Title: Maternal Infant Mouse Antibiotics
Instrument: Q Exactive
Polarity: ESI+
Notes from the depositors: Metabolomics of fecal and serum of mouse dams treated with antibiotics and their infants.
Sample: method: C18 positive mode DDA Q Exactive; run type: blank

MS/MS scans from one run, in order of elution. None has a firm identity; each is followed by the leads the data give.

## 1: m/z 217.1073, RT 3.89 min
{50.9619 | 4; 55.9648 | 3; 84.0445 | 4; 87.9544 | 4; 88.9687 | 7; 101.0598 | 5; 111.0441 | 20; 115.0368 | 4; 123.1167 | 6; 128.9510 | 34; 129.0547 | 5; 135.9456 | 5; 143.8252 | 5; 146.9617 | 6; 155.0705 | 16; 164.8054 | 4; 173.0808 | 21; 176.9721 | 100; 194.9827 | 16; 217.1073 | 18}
Tentative composition C10H17O5+. This spectrum alone may not be enough to confirm it. Much of the strong signal is not assigned to this ion.

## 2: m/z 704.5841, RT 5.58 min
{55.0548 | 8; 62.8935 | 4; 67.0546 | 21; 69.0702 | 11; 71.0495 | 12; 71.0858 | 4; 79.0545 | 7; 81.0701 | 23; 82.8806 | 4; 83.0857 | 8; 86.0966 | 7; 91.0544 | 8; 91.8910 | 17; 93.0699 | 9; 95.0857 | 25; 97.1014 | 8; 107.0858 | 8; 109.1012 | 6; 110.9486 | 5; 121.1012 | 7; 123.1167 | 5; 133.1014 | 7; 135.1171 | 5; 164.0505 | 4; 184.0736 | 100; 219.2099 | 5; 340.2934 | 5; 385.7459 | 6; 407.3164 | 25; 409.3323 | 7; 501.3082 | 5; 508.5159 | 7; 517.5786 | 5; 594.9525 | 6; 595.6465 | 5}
Small ions: 135.1171 C10H15+, 133.1014 C10H13+, 121.1012 C9H13+, 109.1012 C8H13+, 107.0858 C8H11+, 97.1014 C7H13+, 95.0857 C7H11+, 93.0699 C7H9+, 91.0544 C7H7+, 86.0966 C5H12N+, 83.0857 C6H11+, 81.0701 C6H9+, 79.0545 C6H7+, 71.0495 C4H7O+, 69.0702 C5H9+, 67.0546 C5H7+, 55.0548 C4H7+. No confident formula. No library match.

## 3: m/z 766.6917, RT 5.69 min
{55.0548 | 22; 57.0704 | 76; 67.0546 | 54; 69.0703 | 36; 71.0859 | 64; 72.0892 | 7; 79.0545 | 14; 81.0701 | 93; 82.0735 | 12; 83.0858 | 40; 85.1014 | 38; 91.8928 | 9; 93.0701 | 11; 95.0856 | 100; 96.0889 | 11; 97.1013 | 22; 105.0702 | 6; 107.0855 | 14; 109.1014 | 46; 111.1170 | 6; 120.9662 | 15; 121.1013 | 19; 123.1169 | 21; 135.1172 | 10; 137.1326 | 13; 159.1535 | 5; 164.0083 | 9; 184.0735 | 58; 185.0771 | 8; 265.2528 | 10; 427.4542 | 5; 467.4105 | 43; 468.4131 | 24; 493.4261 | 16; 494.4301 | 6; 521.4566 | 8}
Small ions: 137.1326 C10H17+, 135.1172 C10H15+, 123.1169 C9H15+, 121.1013 C9H13+, 111.1170 C8H15+, 109.1014 C8H13+, 107.0855 C8H11+, 105.0702 C8H9+, 97.1013 C7H13+, 95.0856 C7H11+, 93.0701 C7H9+, 85.1014 C6H13+, 83.0858 C6H11+, 81.0701 C6H9+, 79.0545 C6H7+, 71.0859 C5H11+, 69.0703 C5H9+, 67.0546 C5H7+, 57.0704 C4H9+, 55.0548 C4H7+. No confident formula. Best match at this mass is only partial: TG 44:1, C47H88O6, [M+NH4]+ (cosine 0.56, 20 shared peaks).

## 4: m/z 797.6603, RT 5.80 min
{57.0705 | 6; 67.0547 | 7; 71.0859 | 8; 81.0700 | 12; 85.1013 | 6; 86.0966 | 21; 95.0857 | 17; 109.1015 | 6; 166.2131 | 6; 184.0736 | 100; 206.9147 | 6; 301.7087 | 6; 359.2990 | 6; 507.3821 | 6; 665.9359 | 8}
Small ions: 109.1015 C8H13+, 95.0857 C7H11+, 86.0966 C5H12N+, 85.1013 C6H13+, 81.0700 C6H9+, 71.0859 C5H11+, 67.0547 C5H7+, 57.0705 C4H9+. No confident formula. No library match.

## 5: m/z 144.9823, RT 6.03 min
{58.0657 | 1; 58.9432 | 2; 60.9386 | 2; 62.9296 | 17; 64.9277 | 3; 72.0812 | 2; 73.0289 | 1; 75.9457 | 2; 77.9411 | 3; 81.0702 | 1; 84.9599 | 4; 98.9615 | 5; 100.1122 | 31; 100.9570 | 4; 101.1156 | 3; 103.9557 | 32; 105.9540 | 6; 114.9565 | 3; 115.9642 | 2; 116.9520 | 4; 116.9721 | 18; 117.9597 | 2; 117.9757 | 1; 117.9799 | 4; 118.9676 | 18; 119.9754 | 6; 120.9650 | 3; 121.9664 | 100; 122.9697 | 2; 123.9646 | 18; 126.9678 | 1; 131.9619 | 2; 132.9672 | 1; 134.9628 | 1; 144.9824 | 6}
Reads as inorganic or metal-containing ion. (p = 0.80)

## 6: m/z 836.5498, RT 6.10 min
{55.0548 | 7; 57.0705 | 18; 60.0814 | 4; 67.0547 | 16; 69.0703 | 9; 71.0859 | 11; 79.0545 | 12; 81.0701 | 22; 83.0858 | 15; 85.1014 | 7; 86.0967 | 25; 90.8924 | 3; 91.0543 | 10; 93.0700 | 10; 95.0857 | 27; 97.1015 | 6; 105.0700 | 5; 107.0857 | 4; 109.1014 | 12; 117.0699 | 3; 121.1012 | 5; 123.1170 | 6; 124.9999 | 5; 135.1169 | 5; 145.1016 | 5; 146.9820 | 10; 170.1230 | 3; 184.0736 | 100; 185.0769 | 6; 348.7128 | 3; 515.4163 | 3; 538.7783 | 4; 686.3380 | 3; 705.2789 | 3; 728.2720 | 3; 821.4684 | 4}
C46H79NO10P+; most likely C46H78NO10P as [M+H]+. No structure assigned. (p = 0.90).
Fragment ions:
- 55.0548 = C4H7+
- 57.0705 = C4H9+
- 67.0547 = C5H7+
- 69.0703 = C5H9+
- 71.0859 = C5H11+
- 79.0545 = C6H7+
- 81.0701 = C6H9+
- 83.0858 = C6H11+
- 85.1014 = C6H13+
- 86.0967 = C5H12N+
- 91.0543 = C7H7+
- 93.0700 = C7H9+
- 95.0857 = C7H11+
- 97.1015 = C7H13+
- 105.0700 = C8H9+
- 109.1014 = C8H13+
- 121.1012 = C9H13+
- 123.1170 = C9H15+
- 124.9999 = C2H6O4P+
- 135.1169 = C10H15+
- 145.1016 = C11H13+
- 184.0736 = C5H15NO4P+

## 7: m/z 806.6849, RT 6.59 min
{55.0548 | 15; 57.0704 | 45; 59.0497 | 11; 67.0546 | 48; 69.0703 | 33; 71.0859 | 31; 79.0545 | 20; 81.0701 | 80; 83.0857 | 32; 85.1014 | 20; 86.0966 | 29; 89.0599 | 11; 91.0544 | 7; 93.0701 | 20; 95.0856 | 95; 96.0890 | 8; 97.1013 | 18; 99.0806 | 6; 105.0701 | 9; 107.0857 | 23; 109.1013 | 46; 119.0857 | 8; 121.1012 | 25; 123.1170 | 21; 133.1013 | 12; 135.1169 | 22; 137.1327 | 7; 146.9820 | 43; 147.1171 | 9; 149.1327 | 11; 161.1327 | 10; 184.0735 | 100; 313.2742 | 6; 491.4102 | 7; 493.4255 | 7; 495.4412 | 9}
Small ions: 161.1327 C12H17+, 149.1327 C11H17+, 147.1171 C11H15+, 137.1327 C10H17+, 135.1169 C10H15+, 133.1013 C10H13+, 123.1170 C9H15+, 121.1012 C9H13+, 119.0857 C9H11+, 109.1013 C8H13+, 107.0857 C8H11+, 105.0701 C8H9+, 99.0806 C6H11O+, 97.1013 C7H13+, 95.0856 C7H11+, 93.0701 C7H9+, 91.0544 C7H7+, 89.0599 C4H9O2+, 86.0966 C5H12N+, 85.1014 C6H13+, 83.0857 C6H11+, 81.0701 C6H9+, 79.0545 C6H7+, 71.0859 C5H11+, 69.0703 C5H9+, 67.0546 C5H7+, 59.0497 C3H7O+, 57.0704 C4H9+, 55.0548 C4H7+. No confident formula. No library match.

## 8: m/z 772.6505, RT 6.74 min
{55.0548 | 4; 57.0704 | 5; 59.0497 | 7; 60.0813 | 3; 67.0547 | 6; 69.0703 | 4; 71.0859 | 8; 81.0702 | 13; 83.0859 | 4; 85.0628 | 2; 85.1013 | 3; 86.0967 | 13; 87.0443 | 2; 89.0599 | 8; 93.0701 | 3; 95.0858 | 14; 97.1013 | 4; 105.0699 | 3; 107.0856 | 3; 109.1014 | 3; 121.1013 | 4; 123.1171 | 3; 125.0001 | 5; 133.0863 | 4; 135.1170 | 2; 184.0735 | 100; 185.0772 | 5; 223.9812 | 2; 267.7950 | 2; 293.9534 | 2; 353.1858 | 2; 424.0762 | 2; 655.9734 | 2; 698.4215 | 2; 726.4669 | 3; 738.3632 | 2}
Small ions: 95.0858 C7H11+, 89.0599 C4H9O2+, 86.0967 C5H12N+, 81.0702 C6H9+, 71.0859 C5H11+, 67.0547 C5H7+, 59.0497 C3H7O+. No confident formula. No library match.

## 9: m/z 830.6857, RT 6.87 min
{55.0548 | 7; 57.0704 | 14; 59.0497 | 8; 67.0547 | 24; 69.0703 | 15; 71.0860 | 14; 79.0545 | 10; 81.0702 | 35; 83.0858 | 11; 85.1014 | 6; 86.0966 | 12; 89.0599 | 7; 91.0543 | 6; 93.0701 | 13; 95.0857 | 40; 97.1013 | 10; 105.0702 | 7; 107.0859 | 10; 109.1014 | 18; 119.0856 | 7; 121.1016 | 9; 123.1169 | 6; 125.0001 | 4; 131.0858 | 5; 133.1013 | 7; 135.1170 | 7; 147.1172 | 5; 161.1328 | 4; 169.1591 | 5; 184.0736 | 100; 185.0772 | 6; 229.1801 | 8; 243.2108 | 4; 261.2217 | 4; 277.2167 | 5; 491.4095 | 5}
Small ions: 169.1591 C11H21O+, 147.1172 C11H15+, 135.1170 C10H15+, 133.1013 C10H13+, 123.1169 C9H15+, 121.1016 C9H13+, 119.0856 C9H11+, 109.1014 C8H13+, 107.0859 C8H11+, 105.0702 C8H9+, 97.1013 C7H13+, 95.0857 C7H11+, 93.0701 C7H9+, 91.0543 C7H7+, 89.0599 C4H9O2+, 86.0966 C5H12N+, 85.1014 C6H13+, 83.0858 C6H11+, 81.0702 C6H9+, 79.0545 C6H7+, 71.0860 C5H11+, 69.0703 C5H9+, 67.0547 C5H7+, 59.0497 C3H7O+, 57.0704 C4H9+, 55.0548 C4H7+. No confident formula. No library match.

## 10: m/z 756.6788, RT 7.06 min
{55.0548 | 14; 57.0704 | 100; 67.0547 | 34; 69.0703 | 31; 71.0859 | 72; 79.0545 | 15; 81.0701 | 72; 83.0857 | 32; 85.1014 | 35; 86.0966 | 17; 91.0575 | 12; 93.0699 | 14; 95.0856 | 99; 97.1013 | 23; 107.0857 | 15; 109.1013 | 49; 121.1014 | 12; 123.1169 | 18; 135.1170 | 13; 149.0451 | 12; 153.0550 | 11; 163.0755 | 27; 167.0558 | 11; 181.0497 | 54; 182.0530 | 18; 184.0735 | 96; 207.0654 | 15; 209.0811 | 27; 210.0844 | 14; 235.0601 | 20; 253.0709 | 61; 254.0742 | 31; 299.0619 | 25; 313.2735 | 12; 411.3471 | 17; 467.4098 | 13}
Small ions: 153.0550 C8H9O3+, 135.1170 C10H15+, 123.1169 C9H15+, 121.1014 C9H13+, 109.1013 C8H13+, 107.0857 C8H11+, 97.1013 C7H13+, 95.0856 C7H11+, 93.0699 C7H9+, 86.0966 C5H12N+, 85.1014 C6H13+, 83.0857 C6H11+, 81.0701 C6H9+, 79.0545 C6H7+, 71.0859 C5H11+, 69.0703 C5H9+, 67.0547 C5H7+, 57.0704 C4H9+, 55.0548 C4H7+. No confident formula. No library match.

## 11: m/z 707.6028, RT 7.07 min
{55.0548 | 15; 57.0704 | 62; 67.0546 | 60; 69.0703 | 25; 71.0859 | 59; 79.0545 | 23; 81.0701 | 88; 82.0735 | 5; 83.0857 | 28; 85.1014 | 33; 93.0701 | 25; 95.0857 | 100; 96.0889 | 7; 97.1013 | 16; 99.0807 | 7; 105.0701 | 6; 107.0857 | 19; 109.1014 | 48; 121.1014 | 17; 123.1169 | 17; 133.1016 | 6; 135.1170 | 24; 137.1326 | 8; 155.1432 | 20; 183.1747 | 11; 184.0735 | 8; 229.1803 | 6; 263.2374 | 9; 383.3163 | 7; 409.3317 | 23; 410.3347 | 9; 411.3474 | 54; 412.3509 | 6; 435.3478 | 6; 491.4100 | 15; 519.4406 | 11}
Tentative composition C43H80NO6+.

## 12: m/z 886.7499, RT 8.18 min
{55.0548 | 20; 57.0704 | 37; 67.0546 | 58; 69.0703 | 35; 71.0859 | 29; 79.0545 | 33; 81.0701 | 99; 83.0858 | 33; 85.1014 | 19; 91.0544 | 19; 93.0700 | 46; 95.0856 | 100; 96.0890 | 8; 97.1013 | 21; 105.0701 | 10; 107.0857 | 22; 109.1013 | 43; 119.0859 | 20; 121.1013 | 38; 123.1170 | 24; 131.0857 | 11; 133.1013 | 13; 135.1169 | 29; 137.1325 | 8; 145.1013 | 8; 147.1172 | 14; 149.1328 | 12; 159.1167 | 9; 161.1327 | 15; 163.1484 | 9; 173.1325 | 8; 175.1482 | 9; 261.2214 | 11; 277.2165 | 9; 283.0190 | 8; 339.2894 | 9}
C55H100NO7+; most likely C55H96O7 as [M+NH4]+. No structure assigned. Likely class: Glycerolipids. (p = 0.94).
Fragment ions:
- 55.0548 = C4H7+
- 57.0704 = C4H9+
- 67.0546 = C5H7+
- 69.0703 = C5H9+
- 71.0859 = C5H11+
- 79.0545 = C6H7+
- 81.0701 = C6H9+
- 83.0858 = C6H11+
- 85.1014 = C6H13+
- 91.0544 = C7H7+
- 93.0700 = C7H9+
- 95.0856 = C7H11+
- 97.1013 = C7H13+
- 105.0701 = C8H9+
- 107.0857 = C8H11+
- 109.1013 = C8H13+
- 119.0859 = C9H11+
- 121.1013 = C9H13+
- 123.1170 = C9H15+
- 131.0857 = C10H11+
- 133.1013 = C10H13+
- 135.1169 = C10H15+
- 137.1325 = C10H17+
- 145.1013 = C11H13+
- 147.1172 = C11H15+
- 149.1328 = C11H17+
- 159.1167 = C12H15+
- 161.1327 = C12H17+
- 163.1484 = C12H19+
- 173.1325 = C13H17+
- 175.1482 = C13H19+
- 261.2214 = C18H29O+
- 277.2165 = C18H29O2+
- 339.2894 = C21H39O3+

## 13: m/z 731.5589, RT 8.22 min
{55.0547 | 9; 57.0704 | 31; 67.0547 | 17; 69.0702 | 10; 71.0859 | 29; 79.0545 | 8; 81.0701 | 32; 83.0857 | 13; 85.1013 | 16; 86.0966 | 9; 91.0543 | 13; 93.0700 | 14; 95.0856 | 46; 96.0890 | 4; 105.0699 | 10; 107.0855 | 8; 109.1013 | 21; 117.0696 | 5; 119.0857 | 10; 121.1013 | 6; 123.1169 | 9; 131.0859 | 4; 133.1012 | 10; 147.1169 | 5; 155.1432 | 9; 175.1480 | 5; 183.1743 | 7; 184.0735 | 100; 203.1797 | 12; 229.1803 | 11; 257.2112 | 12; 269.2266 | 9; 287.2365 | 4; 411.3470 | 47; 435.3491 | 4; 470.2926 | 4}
Tentative formulas, best first: C41H80O8P+, score 0.77. Top candidate: [M+H]+ of C41H79O8P. Assuming C41H80O8P+: fragment formulas: 435.3491 C27H47O4+, 411.3470 C25H47O4+, 287.2365 C20H31O+, 269.2266 C20H29+, 257.2112 C15H29O3+, 229.1803 C13H25O3+, 203.1797 C15H23+, 183.1743 C12H23O+, 175.1480 C13H19+, 155.1432 C10H19O+, 147.1169 C11H15+, 133.1012 C10H13+, 131.0859 C10H11+, 123.1169 C9H15+, 121.1013 C9H13+, 119.0857 C9H11+, 117.0696 C9H9+, 109.1013 C8H13+, 107.0855 C8H11+, 105.0699 C8H9+, 95.0856 C7H11+, 93.0700 C7H9+, 91.0543 C7H7+, 85.1013 C6H13+, 83.0857 C6H11+, 81.0701 C6H9+, 79.0545 C6H7+, 71.0859 C5H11+, 69.0702 C5H9+, 67.0547 C5H7+, 57.0704 C4H9+, 55.0547 C4H7+. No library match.
